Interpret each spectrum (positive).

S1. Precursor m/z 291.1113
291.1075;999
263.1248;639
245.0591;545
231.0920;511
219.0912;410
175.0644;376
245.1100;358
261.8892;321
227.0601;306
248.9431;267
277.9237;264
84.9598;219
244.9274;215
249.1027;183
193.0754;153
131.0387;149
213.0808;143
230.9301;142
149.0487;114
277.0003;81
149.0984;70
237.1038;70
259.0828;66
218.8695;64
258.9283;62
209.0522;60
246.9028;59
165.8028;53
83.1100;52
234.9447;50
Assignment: Probably not a sample metabolite as such: calcium adduct ion, CaC12H22NO3Na+. Retention 9.4 min.

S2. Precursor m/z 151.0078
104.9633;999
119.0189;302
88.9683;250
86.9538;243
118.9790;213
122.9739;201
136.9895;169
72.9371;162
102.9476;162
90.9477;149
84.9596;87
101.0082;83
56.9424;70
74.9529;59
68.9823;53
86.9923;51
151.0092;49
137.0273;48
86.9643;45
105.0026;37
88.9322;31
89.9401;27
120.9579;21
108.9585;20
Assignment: Likely inorganic or metal-containing ion. Retention 9.4 min.

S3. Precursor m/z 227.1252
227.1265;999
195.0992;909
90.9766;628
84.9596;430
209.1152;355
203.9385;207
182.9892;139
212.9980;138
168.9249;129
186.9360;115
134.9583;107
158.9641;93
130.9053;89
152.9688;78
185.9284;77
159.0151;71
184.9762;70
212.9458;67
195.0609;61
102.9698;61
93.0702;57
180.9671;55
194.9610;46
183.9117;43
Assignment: Ion formula probably C10H20NaO4+. Retention 9.4 min.

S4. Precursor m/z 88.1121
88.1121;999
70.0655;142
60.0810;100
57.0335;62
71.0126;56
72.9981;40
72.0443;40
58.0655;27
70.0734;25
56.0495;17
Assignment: Likely formula C5H13N ([M+H]+, ion C5H14N+). Retention 9.4 min.

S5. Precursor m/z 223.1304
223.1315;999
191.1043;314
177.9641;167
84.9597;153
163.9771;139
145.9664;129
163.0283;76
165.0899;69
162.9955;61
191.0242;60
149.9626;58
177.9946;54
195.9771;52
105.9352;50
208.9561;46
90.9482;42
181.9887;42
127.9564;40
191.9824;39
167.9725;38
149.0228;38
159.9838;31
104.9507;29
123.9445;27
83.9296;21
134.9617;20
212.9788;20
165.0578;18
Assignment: Ion formula probably C11H20NaO3+. This scan alone may not settle the call. Retention 9.4 min.

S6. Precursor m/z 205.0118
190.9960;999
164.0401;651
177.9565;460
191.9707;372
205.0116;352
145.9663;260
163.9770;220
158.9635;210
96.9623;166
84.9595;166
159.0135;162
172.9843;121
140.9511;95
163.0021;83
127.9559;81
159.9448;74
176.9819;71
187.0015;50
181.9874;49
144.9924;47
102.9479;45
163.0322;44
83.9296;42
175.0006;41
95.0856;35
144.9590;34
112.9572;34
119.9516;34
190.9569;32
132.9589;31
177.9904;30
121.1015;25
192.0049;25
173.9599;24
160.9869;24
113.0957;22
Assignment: Likely inorganic or metal-containing ion. Retention 9.4 min.

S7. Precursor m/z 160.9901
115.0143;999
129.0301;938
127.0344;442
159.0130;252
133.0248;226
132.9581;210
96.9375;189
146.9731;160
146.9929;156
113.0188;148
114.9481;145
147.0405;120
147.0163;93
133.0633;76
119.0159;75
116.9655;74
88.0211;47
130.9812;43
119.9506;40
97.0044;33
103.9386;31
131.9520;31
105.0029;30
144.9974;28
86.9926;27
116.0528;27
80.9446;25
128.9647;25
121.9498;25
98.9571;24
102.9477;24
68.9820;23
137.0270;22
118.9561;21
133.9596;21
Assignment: Probably not a sample metabolite as such: magnesium adduct ion, MgC7H5OS+. Retention 9.4 min.

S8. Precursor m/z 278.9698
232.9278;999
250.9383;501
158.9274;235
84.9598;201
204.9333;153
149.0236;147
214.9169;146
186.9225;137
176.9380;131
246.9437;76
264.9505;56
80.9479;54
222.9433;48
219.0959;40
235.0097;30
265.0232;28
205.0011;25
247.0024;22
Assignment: Likely inorganic or metal-containing ion. Retention 9.4 min.

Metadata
Species: Mus musculus
MS platform: Q Exactive HF
This injection: material: pancreatic islets
Title: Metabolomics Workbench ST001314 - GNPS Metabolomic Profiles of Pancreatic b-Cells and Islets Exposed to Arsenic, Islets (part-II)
